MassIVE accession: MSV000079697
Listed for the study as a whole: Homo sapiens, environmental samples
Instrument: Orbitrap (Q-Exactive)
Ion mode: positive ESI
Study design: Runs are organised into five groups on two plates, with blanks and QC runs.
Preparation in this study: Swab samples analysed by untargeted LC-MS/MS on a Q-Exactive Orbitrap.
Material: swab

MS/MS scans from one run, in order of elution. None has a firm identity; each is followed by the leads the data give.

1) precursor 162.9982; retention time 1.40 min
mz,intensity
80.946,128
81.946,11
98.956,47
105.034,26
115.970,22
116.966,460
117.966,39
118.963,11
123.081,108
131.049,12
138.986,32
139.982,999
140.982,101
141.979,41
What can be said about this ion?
Reads as inorganic or metal-containing ion.

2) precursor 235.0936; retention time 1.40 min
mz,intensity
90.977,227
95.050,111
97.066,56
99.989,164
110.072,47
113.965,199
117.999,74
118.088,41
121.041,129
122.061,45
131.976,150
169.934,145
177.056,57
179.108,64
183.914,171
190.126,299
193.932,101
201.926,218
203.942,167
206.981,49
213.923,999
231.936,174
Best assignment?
Ion formula probably C11H16NaO4+. This ion alone may not settle the call. Much of the strong signal is not assigned to this ion.

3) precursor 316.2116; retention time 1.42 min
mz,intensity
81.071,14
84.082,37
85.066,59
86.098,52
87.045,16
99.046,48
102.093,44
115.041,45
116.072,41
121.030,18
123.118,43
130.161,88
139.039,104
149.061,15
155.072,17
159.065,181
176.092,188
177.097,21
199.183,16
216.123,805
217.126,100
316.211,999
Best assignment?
Ion C16H30NO5+, likely [M+H]+ of C16H29NO5; structure open. This scan alone may not settle the call.
Peak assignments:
  139.039 C7H7O3+
  159.065 C7H11O4+
  176.092 C7H14NO4+
  216.123 C10H18NO4+
  316.211 precursor
Structure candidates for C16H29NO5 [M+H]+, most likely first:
  44% COC(=O)CCC(=O)OCCN1C(C)(C)CC(O)CC1(C)C
  5% C=C(CC(=O)OC)OOCCN1C(C)(C)CC(O)CC1(C)C
  3% COC(=O)CCC(=O)OCCN1C(C)(C)CCC(O)C1(C)C
  48% not listed

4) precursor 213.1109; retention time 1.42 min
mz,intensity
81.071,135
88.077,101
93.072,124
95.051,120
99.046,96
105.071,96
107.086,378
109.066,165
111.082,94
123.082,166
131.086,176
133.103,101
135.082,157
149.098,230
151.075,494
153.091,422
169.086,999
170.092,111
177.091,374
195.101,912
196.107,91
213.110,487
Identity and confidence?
Ion C11H17O4+, likely [M+H]+ of C11H16O4; structure open. This scan alone may not settle the call.
Peak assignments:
  107.086 C8H11+
  131.086 C10H11+
  151.075 C9H11O2+
  153.091 C9H13O2+
  169.086 C9H13O3+
  177.091 C11H13O2+
  195.101 C11H15O3+
  213.110 precursor
Structure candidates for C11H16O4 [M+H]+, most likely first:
  11% Piterrione D, CC(=O)CCC1=C(CC(C)O)C(=O)OC1
  3% 6,7-dihydroxy-2-propyl-2,4-octadien-4-olide, CCCC1=CC(=CC(O)C(C)O)OC1=O
  86% not listed

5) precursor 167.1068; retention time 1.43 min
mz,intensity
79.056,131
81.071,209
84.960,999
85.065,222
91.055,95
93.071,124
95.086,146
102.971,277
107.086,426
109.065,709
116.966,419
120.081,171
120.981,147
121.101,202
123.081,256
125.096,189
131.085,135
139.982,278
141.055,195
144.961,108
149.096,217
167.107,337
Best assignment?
Neutral losses: H2O to 149.096, C2H2O to 125.096, CH2O2 to 121.101, C2H4O2 to 107.086. Fragments with one fitting formula: 149.096 C10H13O+, 125.096 C8H13O+, 123.081 C8H11O+, 121.101 C9H13+, 120.081 C8H10N+, 109.065 C7H9O+, 107.086 C8H11+, 95.086 C7H11+, 91.055 C7H7+, 85.065 C5H9O+, 81.071 C6H9+. Possible markers: 120.081 (phenylalanine immonium).

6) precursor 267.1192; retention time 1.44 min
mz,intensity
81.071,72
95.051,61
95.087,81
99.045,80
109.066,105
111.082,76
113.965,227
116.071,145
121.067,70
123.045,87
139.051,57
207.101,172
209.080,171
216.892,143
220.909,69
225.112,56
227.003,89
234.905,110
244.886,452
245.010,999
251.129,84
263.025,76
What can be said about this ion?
Fragments with one fitting formula: 116.071 C5H10NO2+.

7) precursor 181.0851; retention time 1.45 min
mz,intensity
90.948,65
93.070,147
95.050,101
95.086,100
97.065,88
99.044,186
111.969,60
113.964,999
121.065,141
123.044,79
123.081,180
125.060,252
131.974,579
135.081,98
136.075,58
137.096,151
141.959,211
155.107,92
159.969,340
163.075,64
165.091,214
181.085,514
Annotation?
Ion formula probably C10H13O3+. Much of the strong signal is not assigned to this ion.

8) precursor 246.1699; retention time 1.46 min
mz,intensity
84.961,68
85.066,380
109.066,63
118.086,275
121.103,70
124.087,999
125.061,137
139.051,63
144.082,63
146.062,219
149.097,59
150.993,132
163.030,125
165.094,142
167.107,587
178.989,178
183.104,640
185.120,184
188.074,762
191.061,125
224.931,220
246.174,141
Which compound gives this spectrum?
The ion is C12H24NO4+. This scan alone may not settle the call. Much of the strong signal is not assigned to this ion.
